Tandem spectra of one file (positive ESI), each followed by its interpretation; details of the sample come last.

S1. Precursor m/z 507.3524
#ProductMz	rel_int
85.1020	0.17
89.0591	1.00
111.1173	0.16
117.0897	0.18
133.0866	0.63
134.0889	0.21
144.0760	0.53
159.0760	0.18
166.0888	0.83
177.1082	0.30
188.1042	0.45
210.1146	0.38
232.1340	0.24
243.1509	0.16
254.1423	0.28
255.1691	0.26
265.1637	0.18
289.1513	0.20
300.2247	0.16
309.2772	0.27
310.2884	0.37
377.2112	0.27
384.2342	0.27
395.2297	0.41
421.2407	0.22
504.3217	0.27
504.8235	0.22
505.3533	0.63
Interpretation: Low-mass fragments fit 159.0760 C6H11N2O3+, 144.0760 C5H10N3O2+, 111.1173 C8H15+, 89.0591 C4H9O2+. Often a marker: 89.0591 (polyethylene glycol unit); isomers are possible. RT 7.5 min.

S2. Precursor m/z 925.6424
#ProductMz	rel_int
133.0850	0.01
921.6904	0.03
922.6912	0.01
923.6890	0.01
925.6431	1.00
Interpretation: Best ion formula, uncertain: C46H94NaO16+. This ion alone may not settle the call. RT 7.5 min.

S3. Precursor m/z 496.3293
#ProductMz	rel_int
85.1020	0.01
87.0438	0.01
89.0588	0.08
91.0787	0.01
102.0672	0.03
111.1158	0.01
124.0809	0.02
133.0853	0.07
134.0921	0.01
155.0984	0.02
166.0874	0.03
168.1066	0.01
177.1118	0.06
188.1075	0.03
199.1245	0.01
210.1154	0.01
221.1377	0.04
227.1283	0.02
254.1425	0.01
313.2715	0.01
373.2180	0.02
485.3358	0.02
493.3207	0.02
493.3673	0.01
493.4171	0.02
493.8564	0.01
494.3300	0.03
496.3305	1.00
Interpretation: Low-mass fragments fit 89.0588 C4H9O2+, 87.0438 C4H7O2+. Often a marker: 89.0588 (polyethylene glycol unit); isomers are possible. RT 7.5 min.

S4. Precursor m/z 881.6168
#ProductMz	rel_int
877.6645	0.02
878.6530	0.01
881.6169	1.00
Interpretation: Best ion formula, uncertain: C44H90NaO15+. This ion alone may not settle the call. RT 7.6 min.

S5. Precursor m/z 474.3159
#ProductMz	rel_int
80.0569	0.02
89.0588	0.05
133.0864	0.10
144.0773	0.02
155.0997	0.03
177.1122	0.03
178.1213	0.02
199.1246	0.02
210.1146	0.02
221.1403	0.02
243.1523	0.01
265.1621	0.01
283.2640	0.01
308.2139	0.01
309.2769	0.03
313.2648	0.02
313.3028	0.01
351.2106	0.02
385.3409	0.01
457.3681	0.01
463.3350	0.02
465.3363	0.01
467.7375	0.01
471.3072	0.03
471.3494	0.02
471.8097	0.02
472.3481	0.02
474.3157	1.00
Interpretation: Low-mass fragments fit 133.0864 C6H13O3+. Often a marker: 133.0864 (polyethylene glycol unit); isomers are possible. RT 7.6 min.

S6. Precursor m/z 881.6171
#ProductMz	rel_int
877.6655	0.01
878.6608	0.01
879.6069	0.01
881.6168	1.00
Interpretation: Best ion formula, uncertain: C44H90NaO15+. This ion alone may not settle the call. RT 7.6 min.

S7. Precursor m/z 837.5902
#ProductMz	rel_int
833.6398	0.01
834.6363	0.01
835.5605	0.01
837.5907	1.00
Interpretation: Best ion formula, uncertain: C42H86NaO14+. This ion alone may not settle the call. RT 7.6 min.

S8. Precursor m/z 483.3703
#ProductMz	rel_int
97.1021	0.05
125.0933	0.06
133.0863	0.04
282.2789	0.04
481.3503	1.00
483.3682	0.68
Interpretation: Best ion formula, uncertain: C28H51O6+. A better scan would help confirm this. RT 7.6 min.

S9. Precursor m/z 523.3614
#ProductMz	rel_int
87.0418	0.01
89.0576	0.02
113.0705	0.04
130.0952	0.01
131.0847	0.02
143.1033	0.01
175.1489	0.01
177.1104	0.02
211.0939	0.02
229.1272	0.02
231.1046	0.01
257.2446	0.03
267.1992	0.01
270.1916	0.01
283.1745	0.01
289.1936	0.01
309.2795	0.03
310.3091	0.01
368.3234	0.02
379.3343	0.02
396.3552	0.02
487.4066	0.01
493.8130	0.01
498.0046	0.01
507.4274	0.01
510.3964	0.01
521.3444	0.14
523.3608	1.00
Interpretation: Best ion formula, uncertain: C28H52NaO7+. A better scan would help confirm this. RT 7.6 min.

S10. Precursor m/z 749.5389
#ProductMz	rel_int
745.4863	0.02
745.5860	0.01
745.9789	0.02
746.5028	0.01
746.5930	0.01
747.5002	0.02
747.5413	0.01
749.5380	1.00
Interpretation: Best ion formula, uncertain: C38H78NaO12+. This ion alone may not settle the call. RT 7.6 min.

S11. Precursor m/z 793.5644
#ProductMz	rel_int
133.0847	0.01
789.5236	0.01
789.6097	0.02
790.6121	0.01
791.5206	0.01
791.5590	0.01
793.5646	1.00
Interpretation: Best ion formula, uncertain: C40H82NaO13+. This ion alone may not settle the call. RT 7.6 min.

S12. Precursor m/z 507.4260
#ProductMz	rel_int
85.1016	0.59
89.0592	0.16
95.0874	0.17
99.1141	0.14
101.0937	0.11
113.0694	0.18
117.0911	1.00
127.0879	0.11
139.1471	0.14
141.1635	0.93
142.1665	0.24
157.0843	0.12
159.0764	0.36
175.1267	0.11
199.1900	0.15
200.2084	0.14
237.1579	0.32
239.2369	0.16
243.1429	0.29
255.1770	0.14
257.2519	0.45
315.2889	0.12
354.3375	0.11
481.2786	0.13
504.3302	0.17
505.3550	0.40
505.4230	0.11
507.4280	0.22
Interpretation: Best ion formula, uncertain: C28H59O7+. A better scan would help confirm this. Some main peaks are unassigned, so the spectrum may be mixed. RT 7.6 min.

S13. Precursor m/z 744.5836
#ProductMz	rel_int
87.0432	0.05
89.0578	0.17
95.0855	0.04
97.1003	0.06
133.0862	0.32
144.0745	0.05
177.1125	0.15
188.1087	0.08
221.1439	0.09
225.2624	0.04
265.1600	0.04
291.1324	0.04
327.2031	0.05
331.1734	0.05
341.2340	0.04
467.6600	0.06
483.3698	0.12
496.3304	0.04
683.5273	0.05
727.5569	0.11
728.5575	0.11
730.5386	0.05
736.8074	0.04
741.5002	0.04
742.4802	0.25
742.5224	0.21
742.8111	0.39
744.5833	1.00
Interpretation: C38H82NO12+; most likely C38H78O12 as [M+NH4]+. No structure assigned. RT 7.6 min.

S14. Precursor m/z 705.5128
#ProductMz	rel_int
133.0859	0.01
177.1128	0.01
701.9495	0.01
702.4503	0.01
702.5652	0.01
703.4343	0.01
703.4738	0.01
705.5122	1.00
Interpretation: Best ion formula, uncertain: C36H74NaO11+. This ion alone may not settle the call. RT 7.6 min.

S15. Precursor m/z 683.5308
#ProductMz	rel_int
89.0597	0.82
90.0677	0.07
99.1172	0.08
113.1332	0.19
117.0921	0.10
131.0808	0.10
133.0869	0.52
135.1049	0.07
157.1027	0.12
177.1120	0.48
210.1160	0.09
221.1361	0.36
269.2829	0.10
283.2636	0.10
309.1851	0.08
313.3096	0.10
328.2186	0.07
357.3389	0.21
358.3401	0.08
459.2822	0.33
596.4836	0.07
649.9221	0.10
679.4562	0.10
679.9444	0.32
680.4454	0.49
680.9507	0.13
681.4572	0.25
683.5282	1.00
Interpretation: Best ion formula, uncertain: C36H75O11+. A better scan would help confirm this. RT 7.6 min.

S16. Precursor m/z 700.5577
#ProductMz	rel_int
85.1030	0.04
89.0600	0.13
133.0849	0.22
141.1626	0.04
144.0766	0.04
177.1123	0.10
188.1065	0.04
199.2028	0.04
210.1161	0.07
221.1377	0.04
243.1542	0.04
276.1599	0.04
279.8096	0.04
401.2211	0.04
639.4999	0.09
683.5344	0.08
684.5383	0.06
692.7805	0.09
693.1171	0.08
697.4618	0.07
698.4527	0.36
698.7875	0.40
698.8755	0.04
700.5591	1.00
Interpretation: Best ion formula, uncertain: C36H78NO11+. RT 7.7 min.

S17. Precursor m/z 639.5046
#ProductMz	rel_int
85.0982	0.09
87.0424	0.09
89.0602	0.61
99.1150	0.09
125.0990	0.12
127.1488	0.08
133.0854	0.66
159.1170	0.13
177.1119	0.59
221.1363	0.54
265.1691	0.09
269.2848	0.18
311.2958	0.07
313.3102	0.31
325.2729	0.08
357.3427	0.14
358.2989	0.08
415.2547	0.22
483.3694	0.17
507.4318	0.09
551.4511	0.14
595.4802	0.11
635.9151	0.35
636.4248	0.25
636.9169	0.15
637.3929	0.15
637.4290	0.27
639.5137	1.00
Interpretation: Low-mass fragments fit 159.1170 C12H15+, 89.0602 C4H9O2+. Often a marker: 89.0602 (polyethylene glycol unit); isomers are possible. RT 7.7 min.

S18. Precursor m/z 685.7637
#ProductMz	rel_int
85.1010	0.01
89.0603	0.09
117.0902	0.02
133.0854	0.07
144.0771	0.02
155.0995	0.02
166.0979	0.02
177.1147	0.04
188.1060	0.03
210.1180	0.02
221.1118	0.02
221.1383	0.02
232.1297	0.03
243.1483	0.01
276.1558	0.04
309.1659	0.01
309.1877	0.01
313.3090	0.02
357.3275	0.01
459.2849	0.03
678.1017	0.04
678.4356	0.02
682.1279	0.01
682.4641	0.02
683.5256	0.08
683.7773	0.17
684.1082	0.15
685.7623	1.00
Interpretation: Low-mass fragments fit 89.0603 C4H9O2+, 85.1010 C6H13+. Often a marker: 89.0603 (polyethylene glycol unit); isomers are possible. RT 7.7 min.

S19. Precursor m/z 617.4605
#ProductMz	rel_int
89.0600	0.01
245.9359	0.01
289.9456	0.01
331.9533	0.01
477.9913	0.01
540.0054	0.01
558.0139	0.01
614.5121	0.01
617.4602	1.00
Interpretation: Composition C32H66NaO9+; not identified further. This ion alone may not settle the call. RT 7.7 min.
